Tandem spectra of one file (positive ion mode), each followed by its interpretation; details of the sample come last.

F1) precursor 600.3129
strong (>30%): 70.065 [C4H8N+] 247.119 [C12H15N4O2+] 485.250 [C24H33N6O5+] 600.313 [C29H42N7O7+ (precursor)]
medium (5-30%): 116.071 [C5H10NO2+] 179.056 [C7H7N4O2+] 183.148 [C10H19N2O+] 191.056 [C8H7N4O2+] 229.154 [C11H21N2O3+] 275.113 326.205 372.163
weak (<5%): 86.096 106.040 108.055 108.875 172.942 180.040 205.072 211.144 459.305 531.469
Interpretation: Ion formula probably C29H42N7O7+. (p = 0.57). Eluted at 320 s.

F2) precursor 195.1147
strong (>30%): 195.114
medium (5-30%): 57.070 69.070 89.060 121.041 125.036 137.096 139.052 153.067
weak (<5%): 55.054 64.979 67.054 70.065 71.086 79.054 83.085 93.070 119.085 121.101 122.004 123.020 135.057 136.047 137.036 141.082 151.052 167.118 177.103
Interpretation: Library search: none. No formula scored well. Neutral losses: H2O to 177.103, C3H6 to 153.067, C4H8 to 139.052. By mass alone: 167.118 C9H15N2O+, 121.101 C9H13+, 119.085 C9H11+, 93.070 C7H9+, 89.060 C4H9O2+, 79.054 C6H7+, 71.086 C5H11+, 69.070 C5H9+, 67.054 C5H7+, 57.070 C4H9+, 55.054 C4H7+. Possible markers: 89.060 (polyethylene glycol unit). Eluted at 324 s.

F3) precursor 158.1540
strong (>30%): 56.050 [C3H6N+] 75.935 86.096 [C5H12N+ (C4H8O lost)] 112.112 [C7H14N+ (C2H6O lost)] 134.972 158.154 [C9H20NO+ (precursor)]
medium (5-30%): 57.070 [C4H9+] 69.070 [C5H9+ (C4H11NO lost)] 70.065 [C4H8N+ (C5H12O lost)] 93.946 95.085 [C7H11+ (C2H9NO lost)] 97.008 102.055 102.091 [C5H12NO+ (C4H8 lost)] 112.076 113.060 116.961 125.003 130.065 130.123 [C7H16NO+ (C2H4 lost)] 152.983
weak (<5%): 67.054 [C5H7+ (C4H13NO lost)] 71.049 [C4H7O+ (C5H13N lost)] 83.086 [C6H11+ (C3H9NO lost)] 84.081 [C5H10N+ (C4H10O lost)] 85.065 [C5H9O+ (C4H11N lost)] 111.956 140.143 [C9H18N+ (H2O lost)]
Interpretation: Likely formula C9H19NO ([M+H]+, ion C9H20NO+). (p = 0.85). Eluted at 328 s.

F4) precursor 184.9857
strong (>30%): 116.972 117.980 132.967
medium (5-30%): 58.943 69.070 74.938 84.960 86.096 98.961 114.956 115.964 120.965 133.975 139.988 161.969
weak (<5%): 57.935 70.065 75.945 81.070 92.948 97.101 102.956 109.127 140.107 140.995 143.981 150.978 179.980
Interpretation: Reads as inorganic or metal-containing ion. (p = 0.80). Eluted at 337 s.

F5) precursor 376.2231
strong (>30%): 106.065 [C7H8N+] 118.065 [C8H8N+] 174.128 [C12H16N+] 263.139 [C14H19N2O3+] 376.222 [C20H30N3O4+ (precursor)]
medium (5-30%): 69.070 [C5H9+] 86.096 [C5H12N+] 91.054 [C7H7+] 217.133 [C13H17N2O+] 231.148 [C14H19N2O+] 259.144 [C15H19N2O2+]
weak (<5%): 53.069 70.065 72.081 [C4H10N+] 79.054 [C6H7+] 98.096 105.070 129.069 132.081 [C9H10N+] 145.101 146.060 263.166 328.897 331.063
Interpretation: Ion formula probably C20H30N3O4+. Likely class: Carboxylic acids and derivatives. (p = 0.88). Eluted at 319 s.

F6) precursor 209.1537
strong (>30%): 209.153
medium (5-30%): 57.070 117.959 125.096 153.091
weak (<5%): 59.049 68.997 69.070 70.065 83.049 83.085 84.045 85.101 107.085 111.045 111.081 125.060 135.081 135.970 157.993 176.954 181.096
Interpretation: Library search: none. No formula scored well. Neutral losses: C4H8 to 153.091. By mass alone: 153.091 C9H13O2+, 125.096 C8H13O+, 111.081 C7H11O+, 107.085 C8H11+, 85.101 C6H13+, 83.085 C6H11+, 83.049 C5H7O+, 69.070 C5H9+, 59.049 C3H7O+, 57.070 C4H9+. Eluted at 330 s.

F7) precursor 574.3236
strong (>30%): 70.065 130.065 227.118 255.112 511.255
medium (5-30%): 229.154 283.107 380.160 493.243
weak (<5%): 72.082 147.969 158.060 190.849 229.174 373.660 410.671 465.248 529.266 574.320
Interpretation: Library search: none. No formula scored well. By mass alone: 130.065 C9H8N+, 70.065 C4H8N+. Possible markers: 130.065 (indole methylene), 70.065 (proline immonium). Eluted at 321 s.

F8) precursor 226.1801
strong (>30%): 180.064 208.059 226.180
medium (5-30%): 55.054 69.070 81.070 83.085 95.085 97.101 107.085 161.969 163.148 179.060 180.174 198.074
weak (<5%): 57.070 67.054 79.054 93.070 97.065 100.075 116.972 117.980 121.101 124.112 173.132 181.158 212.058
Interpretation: Ion formula probably C13H24NO2+. Eluted at 327 s.

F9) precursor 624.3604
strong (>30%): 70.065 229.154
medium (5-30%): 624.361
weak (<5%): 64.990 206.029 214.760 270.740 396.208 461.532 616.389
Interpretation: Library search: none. No formula scored well. By mass alone: 70.065 C4H8N+. Possible markers: 70.065 (proline immonium). Eluted at 330 s.

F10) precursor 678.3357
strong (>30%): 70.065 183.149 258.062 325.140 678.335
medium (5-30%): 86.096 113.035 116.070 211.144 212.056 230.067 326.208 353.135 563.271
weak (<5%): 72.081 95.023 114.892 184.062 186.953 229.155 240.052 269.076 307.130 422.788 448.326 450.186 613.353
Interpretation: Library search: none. No formula scored well. By mass alone: 116.070 C5H10NO2+, 113.035 C4H5N2O2+, 86.096 C5H12N+, 70.065 C4H8N+. Possible markers: 70.065 (proline immonium). Eluted at 321 s.

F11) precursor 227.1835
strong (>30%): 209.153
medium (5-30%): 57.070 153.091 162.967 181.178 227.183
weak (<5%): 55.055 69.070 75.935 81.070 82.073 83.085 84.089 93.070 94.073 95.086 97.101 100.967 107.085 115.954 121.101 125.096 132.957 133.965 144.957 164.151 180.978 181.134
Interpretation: Ion formula probably C13H24NO2+. What was isolated is the M+1 isotope of that ion. (p = 0.71). Eluted at 329 s.

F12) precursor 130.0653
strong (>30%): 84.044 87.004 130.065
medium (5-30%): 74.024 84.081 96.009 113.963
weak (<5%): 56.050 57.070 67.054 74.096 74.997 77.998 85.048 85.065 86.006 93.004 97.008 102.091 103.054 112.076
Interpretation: Ion formula probably C9H8N+. Possibly formed in the source. Much of the strong signal is not assigned to this ion. Eluted at 321 s.

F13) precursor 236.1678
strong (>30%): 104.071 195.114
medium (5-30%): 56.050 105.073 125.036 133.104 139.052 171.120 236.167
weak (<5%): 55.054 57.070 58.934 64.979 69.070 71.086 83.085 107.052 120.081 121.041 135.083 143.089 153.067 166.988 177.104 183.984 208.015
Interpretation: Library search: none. No formula scored well. By mass alone: 104.071 C4H10NO2+. Eluted at 324 s.

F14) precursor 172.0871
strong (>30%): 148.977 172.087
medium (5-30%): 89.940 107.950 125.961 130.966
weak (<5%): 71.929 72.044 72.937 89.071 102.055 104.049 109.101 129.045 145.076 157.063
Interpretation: Reads as inorganic or metal-containing ion. (p = 0.80). Eluted at 323 s.

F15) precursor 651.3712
strong (>30%): 70.065 [C4H8N+] 244.129 [C10H18N3O4+]
medium (5-30%): 130.050 [C5H8NO3+] 147.076 [C5H11N2O3+] 651.369 [C31H51N6O9+ (precursor)]
weak (<5%): 84.045 86.096 184.133 227.103 309.181 336.207 408.247
Interpretation: Ion formula probably C31H51N6O9+. (p = 0.77). Eluted at 332 s.

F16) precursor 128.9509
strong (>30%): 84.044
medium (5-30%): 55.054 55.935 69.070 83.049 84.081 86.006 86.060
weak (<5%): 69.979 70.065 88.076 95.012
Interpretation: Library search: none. No formula scored well. Eluted at 323 s.

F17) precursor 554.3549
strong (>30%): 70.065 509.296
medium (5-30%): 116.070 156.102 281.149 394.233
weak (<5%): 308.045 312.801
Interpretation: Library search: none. No formula scored well. Neutral losses: C2H7N to 509.296. By mass alone: 156.102 C8H14NO2+, 116.070 C5H10NO2+, 70.065 C4H8N+. Possible markers: 70.065 (proline immonium). Eluted at 338 s.

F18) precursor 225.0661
strong (>30%): 179.060 [C12H7N2+ (CH2O2 lost)] 225.066 [C13H9N2O2+ (precursor)]
medium (5-30%): 197.071 [C12H9N2O+ (CO lost)] 207.055 [C13H7N2O+ (H2O lost)]
Interpretation: [M+H]+ of C13H8N2O2, probably phenazine-1-carboxylic acid, O=C(O)c1cccc2nc3ccccc3nc12. (p = 0.90). Eluted at 324 s.
Chance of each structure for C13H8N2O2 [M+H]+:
90% phenazine-1-carboxylic acid, O=C(O)c1cccc2nc3ccccc3nc12
10% not listed

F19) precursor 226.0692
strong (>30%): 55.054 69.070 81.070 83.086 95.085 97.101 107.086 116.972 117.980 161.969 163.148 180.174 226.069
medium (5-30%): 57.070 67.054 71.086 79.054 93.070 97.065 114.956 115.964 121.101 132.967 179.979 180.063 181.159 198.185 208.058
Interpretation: The ion is C13H9N2O2+. What was isolated is the M+1 isotope of that ion. Eluted at 330 s.

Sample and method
Source: Pseudomonas aeruginosa
MS platform: Q Exactive
Preparation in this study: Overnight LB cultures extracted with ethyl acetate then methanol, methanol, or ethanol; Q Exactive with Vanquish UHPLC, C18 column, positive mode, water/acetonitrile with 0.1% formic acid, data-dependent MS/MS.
Run details: medium: Lysogeny Broth (LB); strain: isolate VVP6; health: cystic fibrosis clinical isolate; extract: ethanol; material: culture
Data set: P aeruginosa specialized metabolome
Keywords: cystic fibrosis, pseudomonas
